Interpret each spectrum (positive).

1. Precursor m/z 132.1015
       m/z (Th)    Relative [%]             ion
         86.096             100 C5H12N+ (CH2O2 lost)
         87.099              13
        107.950               2
        109.025               4
        113.965               2
        116.072               3
        117.075               3
        119.017               4
        121.960               2
        132.102              48 C6H14NO2+ precursor
[M+H]+ of C6H13NO2; a weak lead is Leucine, CC(C)CC(N)C(=O)O or something close to it. Likely class: Carboxylic acids and derivatives. This scan alone may not settle the call. (p = 0.55). Retention time: 262 s.
Ranked candidates for C6H13NO2 [M+H]+: 0.55 Leucine, CC(C)CC(N)C(=O)O; 0.04 Isoleucine, CCC(C)C(N)C(=O)O; 0.41 none of these

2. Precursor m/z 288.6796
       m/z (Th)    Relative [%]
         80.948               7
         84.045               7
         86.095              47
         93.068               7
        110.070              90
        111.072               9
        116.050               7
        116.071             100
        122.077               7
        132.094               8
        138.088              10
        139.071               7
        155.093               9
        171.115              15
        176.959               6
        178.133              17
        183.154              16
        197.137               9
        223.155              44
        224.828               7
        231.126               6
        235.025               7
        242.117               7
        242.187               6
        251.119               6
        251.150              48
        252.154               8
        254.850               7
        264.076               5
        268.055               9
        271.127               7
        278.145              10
By mass alone: 84.045 C4H6NO+. Retention time: 248 s.

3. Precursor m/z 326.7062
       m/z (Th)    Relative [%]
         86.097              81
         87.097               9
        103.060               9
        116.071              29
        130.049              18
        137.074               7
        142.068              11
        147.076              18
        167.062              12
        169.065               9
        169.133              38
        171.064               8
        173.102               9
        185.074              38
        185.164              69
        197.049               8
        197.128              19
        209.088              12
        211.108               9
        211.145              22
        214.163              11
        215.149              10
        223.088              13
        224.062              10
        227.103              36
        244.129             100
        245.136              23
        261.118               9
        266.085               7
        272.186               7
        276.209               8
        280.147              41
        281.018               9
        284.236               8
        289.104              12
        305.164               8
By mass alone: 116.071 C5H10NO2+, 86.097 C5H12N+. Commonly read as 86.097 (leucine or isoleucine immonium), though other structures fit. Retention time: 249 s.

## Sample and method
Species: Escherichia coli
Mass spectrometer: maXis 4G
Preparation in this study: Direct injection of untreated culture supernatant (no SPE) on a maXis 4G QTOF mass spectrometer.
Sample metadata: extract: untreated, no SPE; method: direct injection, maXis 4G; material: culture supernatant; setting: American Gut bloom isolates
Title: AMG Bloom Attack untreated supernatant
MassIVE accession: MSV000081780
